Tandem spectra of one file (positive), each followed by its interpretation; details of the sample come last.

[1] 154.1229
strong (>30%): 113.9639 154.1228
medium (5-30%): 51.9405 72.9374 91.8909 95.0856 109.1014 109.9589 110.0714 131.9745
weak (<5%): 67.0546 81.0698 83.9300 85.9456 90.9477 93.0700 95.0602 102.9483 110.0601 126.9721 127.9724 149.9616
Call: Likely inorganic or metal-containing ion. Retention 233 s.

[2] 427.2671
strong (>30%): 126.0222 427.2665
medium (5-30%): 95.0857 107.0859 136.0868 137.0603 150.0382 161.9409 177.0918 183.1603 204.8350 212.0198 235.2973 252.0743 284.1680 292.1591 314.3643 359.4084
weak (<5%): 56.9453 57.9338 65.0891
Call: Best ion formula, uncertain: C21H40NaO7+. This ion alone may not settle the call. Retention 233 s.

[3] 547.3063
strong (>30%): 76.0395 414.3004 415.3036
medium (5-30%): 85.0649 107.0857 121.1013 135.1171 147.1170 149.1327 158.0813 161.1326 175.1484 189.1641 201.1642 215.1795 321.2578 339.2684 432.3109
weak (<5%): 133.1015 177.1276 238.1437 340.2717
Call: The ion is C26H47N2O8S+. Retention 236 s.

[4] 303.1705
strong (>30%): 90.9767 243.1493 [C15H19N2O+] 303.1704 [precursor]
medium (5-30%): 148.0760 [C9H10NO+] 166.0865 [C9H12NO2+] 180.1023 [C10H14NO2+] 244.1527 285.1597 [C17H21N2O2+]
weak (<5%): 91.8903 109.1014 [C8H13+] 124.0758 [C7H10NO+] 127.0755 [C7H11O2+] 131.1145 138.0913 149.0178 202.1232 228.1257 230.1417 236.9077 243.1138 [C14H15N2O2+] 287.1405 298.1771
Call: C17H23N2O3+; most likely C17H22N2O3 as [M+H]+. No structure assigned. Retention 239 s.
Ranked candidates for C17H22N2O3 [M+H]+: CCC1=C(C)C(=O)NC1=Cc1[nH]c(C)c(CCC(=O)O)c1C, p=0.29 | not listed, p=0.71

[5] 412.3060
strong (>30%): 341.2477 [C23H33O2+]
medium (5-30%): 60.0812 87.0265 91.8900 91.8929 95.0855 [C7H11+] 113.0420 135.1171 [C10H15+] 159.1172 [C12H15+] 161.1327 [C12H17+] 162.1127 [C7H16NO3+] 169.1049 199.1482 [C15H19+] 213.1268 [C15H17O+] 213.1638 [C16H21+] 267.1418 281.2267 [C21H29+] 323.2369 [C23H31O+] 342.2509 359.2586 [C23H35O3+] 360.2614
weak (<5%): 133.1014 [C10H13+]
Call: [M+NH4]+ of C23H38O5; best candidate, uncertain: Norcholic acid, CC(CC(=O)O)C1CCC2C3C(O)CC4CC(O)CCC4(C)C3CC(O)C12C. Retention 239 s.
Ranked candidates for C23H38O5 [M+NH4]+: Norcholic acid, CC(CC(=O)O)C1CCC2C3C(O)CC4CC(O)CCC4(C)C3CC(O)C12C, p=0.51 | CC(CCC(=O)O)C1CCC2C1C(O)CC1C2C(O)CC2CC(O)CCC21C, p=0.08 | CC(CCC(=O)O)C1CCC2C3C(O)CC4CC(O)CCC4C3CC(O)C12C, p=0.05 | Noravicholic acid, CC(CC(=O)O)C1C(O)CC2C3C(O)CC4CC(O)CCC4(C)C3CCC21C, p=0.04 | CC(CCC(=O)O)C1C(O)CC2C1CCC1C2C(O)CC2CC(O)CCC21C, p=0.04 | not listed, p=0.28

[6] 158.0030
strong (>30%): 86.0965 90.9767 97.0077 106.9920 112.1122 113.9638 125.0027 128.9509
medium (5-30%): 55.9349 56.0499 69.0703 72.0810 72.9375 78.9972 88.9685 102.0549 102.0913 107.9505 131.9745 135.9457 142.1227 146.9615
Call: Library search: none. Formula: undetermined. Retention 240 s.

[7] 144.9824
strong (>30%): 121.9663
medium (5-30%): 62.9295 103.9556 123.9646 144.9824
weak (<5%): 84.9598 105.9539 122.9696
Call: Likely inorganic or metal-containing ion. Retention 243 s.

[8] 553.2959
strong (>30%): 85.0285 [C4H5O2+]
medium (5-30%): 60.0812 [C3H10N+] 79.0544 [C6H7+] 81.0701 [C6H9+] 84.0808 [C5H10N+] 91.0543 [C7H7+] 93.0701 [C7H9+] 105.0701 [C8H9+] 107.0856 [C8H11+] 109.1015 [C8H13+] 119.0859 [C9H11+] 122.0273 [C3H8NO2S+] 130.0865 [C6H12NO2+] 131.0855 [C10H11+] 144.1021 [C7H14NO2+] 145.1012 [C11H13+] 148.0973 [C6H14NO3+] 164.0377 [C5H10NO3S+] 165.0913 [C10H13O2+] 274.1112 [C12H20NO4S+] 331.1912 [C20H27O4+] 553.2961 [precursor]
Call: Best ion formula, uncertain: C28H45N2O7S+. This ion alone may not settle the call. Retention 243 s.

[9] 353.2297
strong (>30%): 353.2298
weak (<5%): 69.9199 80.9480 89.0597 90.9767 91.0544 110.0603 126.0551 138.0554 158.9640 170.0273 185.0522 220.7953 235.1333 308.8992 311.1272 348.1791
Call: Best ion formula, uncertain: C18H34NaO5+. A better scan would help confirm this. Retention 245 s.

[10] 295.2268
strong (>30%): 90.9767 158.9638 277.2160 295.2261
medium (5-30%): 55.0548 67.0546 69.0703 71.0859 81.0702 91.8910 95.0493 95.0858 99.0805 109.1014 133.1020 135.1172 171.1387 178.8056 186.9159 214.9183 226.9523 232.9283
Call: C18H31O3+; most likely C18H30O3 as [M+H]+. No structure assigned. Some main peaks are unassigned, so the spectrum may be mixed. Retention 246 s.

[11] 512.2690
strong (>30%): 76.0395 [C2H6NO2+]
medium (5-30%): 81.0701 [C6H9+] 85.0649 [C5H9O+] 95.0856 [C7H11+] 107.0856 [C8H11+] 109.1014 [C8H13+] 133.1014 [C10H13+] 145.1015 [C11H13+] 147.1170 [C11H15+] 149.1326 [C11H17+] 157.1012 [C12H13+] 159.1170 [C12H15+] 161.1326 [C12H17+] 173.1329 [C13H17+] 185.1332 [C14H17+] 211.1488 [C16H19+] 321.2585 [C24H33+] 339.2687 [C24H35O+]
weak (<5%): 93.0699 [C7H9+] 135.1172 [C10H15+] 171.1170 [C13H15+] 322.2602
Call: C26H42NO7S+; most likely C26H41NO7S as [M+H]+. No structure assigned. Retention 247 s.
Ranked candidates: CC(CCC(=O)NCC(=O)O)C1CCC2C3CC=C4CC(OS(=O)(=O)O)CCC4(C)C3CCC12C as [M+H]+, p=0.27 | CC(CCC(=O)NCC(=O)O)C1CCC2C3C(O)CC4CC(OS(=O)(=O)O)CCC4(C)C3CCC12C as [M+H-H2O]+, p=0.05 | not listed, p=0.68

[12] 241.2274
strong (>30%): 73.0399 [C2H5N2O+] 241.2274 [precursor]
medium (5-30%): 61.0401 69.0702 [C5H9+] 83.0856 [C6H11+] 97.1013 [C7H13+] 159.9693 198.2220 [C13H28N+]
weak (<5%): 55.0547 [C4H7+] 57.0703 [C4H9+] 71.0858 85.1012 111.1170 [C8H15+] 115.9792 125.1326 177.9800
Call: C14H29N2O+; most likely C14H28N2O as [M+H]+. No structure assigned. Retention 250 s.
Ranked candidates for C14H28N2O [M+H]+: 4-undecylimidazolidin-2-one, CCCCCCCCCCCC1CNC(=O)N1, p=0.08 | 5,5-dipentyl-1,3-diazinan-2-one, CCCCCC1(CCCCC)CNC(=O)NC1, p=0.07 | 4,5,6-tri(propan-2-yl)-1,3-diazepan-2-one, CC(C)C1CNC(=O)NC(C(C)C)C1C(C)C, p=0.04 | CCCCCC1(CCCCC)CCNC(=O)N1 (in silico), p=0.03 | not listed, p=0.78

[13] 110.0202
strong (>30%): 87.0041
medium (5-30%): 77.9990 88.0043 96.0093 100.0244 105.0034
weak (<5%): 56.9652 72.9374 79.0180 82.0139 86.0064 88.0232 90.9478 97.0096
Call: Reads as magnesium adduct ion (MgC2H4N3O+). Retention 250 s.

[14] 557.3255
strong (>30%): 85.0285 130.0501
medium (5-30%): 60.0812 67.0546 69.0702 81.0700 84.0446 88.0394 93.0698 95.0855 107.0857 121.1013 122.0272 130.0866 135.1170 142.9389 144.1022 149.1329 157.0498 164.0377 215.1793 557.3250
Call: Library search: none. Ranked ion formulas (unconfirmed): C28H49N2O7S+ 0.17. By mass alone: 157.0498 C7H9O4+, 149.1329 C11H17+, 144.1022 C7H14NO2+, 135.1170 C10H15+, 130.0866 C6H12NO2+, 130.0501 C5H8NO3+, 121.1013 C9H13+, 107.0857 C8H11+, 95.0855 C7H11+, 93.0698 C7H9+, 88.0394 C3H6NO2+, 85.0285 C4H5O2+, 84.0446 C4H6NO+, 81.0700 C6H9+, 69.0702 C5H9+, 67.0546 C5H7+, 60.0812 C3H10N+. Possible markers: 85.0285 (the acylcarnitine marker). Retention 251 s.

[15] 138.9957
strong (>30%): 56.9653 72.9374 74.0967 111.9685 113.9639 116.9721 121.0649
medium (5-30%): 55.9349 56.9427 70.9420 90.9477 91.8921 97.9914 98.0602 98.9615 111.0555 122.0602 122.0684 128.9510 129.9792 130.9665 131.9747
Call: Likely inorganic or metal-containing ion. Retention 253 s.

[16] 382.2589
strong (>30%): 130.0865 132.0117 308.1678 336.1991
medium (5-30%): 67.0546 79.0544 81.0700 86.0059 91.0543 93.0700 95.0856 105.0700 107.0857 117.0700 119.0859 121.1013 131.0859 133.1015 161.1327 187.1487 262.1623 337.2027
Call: The ion is C21H36NO5+. A better scan would help confirm this. Retention 253 s.

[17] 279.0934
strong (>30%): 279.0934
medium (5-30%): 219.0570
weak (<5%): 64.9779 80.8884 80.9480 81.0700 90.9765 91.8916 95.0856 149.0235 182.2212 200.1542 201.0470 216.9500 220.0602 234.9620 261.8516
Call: Best ion formula, uncertain: C18H16OP+. Retention 253 s.

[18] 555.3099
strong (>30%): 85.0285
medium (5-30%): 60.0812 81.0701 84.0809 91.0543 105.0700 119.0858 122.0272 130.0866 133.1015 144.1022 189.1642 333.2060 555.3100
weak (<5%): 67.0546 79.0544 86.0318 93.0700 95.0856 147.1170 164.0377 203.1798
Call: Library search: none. Ranked ion formulas (unconfirmed): C28H47N2O7S+ 0.64. Under C28H47N2O7S+: peaks explained: 333.2060 C20H29O4+, 189.1642 C14H21+, 164.0377 C5H10NO3S+, 144.1022 C7H14NO2+, 133.1015 C10H13+, 130.0866 C6H12NO2+, 122.0272 C3H8NO2S+, 119.0858 C9H11+, 105.0700 C8H9+, 95.0856 C7H11+, 93.0700 C7H9+, 91.0543 C7H7+, 85.0285 C4H5O2+, 84.0809 C5H10N+, 81.0701 C6H9+, 67.0546 C5H7+, 60.0812 C3H10N+. Retention 254 s.

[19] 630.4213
strong (>30%): 127.1120 [C8H15O+] 141.0186 [C6H5O4+] 365.3205 383.3309
medium (5-30%): 81.0701 [C6H9+] 95.0856 [C7H11+] 107.0855 [C8H11+] 109.1014 [C8H13+] 121.1014 [C9H13+] 133.1017 [C10H13+] 135.1171 [C10H15+] 147.1172 [C11H15+] 149.1327 [C11H17+] 161.1326 [C12H17+] 189.1640 [C14H21+] 201.1643 [C15H21+] 203.1798 [C15H23+] 215.1795 [C16H23+] 255.2108 [C19H27+] 366.3239 384.3348 401.3414 [C27H45O2+]
Call: C33H60NO10+; most likely C33H56O10 as [M+NH4]+. No structure assigned. Retention 254 s.

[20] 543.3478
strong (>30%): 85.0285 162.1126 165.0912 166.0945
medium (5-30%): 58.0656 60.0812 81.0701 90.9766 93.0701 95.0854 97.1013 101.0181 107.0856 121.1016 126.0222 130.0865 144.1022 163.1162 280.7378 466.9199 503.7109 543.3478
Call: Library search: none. Formula: undetermined. By mass alone: 162.1126 C7H16NO3+, 144.1022 C7H14NO2+, 130.0865 C6H12NO2+, 121.1016 C9H13+, 107.0856 C8H11+, 97.1013 C7H13+, 95.0854 C7H11+, 93.0701 C7H9+, 85.0285 C4H5O2+, 81.0701 C6H9+, 60.0812 C3H10N+, 58.0656 C3H8N+. Possible markers: 85.0285 (the acylcarnitine marker). Retention 255 s.

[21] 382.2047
strong (>30%): 79.0544 [C6H7+] 81.0701 [C6H9+] 91.0542 [C7H7+] 93.0700 [C7H9+] 95.0856 [C7H11+] 105.0701 [C8H9+] 107.0855 [C8H11+] 109.1013 [C8H13+] 117.0700 [C9H9+] 119.0858 [C9H11+] 121.1014 [C9H13+] 122.0272 [C3H8NO2S+] 129.0701 [C10H9+] 131.0859 [C10H11+] 145.1016 [C11H13+] 159.1167 [C12H15+] 187.1486 [C14H19+] 201.1640 [C15H21+]
medium (5-30%): 67.0546 [C5H7+] 169.1017 [C13H13+] 185.1328 [C14H17+] 336.2000 [C19H30NO2S+]
Call: C20H32NO4S+; most likely C20H31NO4S as [M+H]+. No structure assigned. Retention 256 s.

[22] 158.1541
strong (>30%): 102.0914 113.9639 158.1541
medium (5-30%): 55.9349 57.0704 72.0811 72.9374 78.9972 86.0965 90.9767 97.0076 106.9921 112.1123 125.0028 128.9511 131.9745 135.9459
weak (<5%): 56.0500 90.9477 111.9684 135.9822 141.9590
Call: The ion is C9H20NO+. Retention 256 s.

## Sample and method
Sample origin: Homo sapiens
Acquired on: Q Exactive
Preparation in this study: Stool extracts analysed by LC-MS/MS on a Q Exactive with data-dependent acquisition.
Study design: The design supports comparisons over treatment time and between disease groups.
Material: feces
Time: week 1
Clinical group: Crohn's disease
Project: Untargeted Metabolomics Samples UCSD
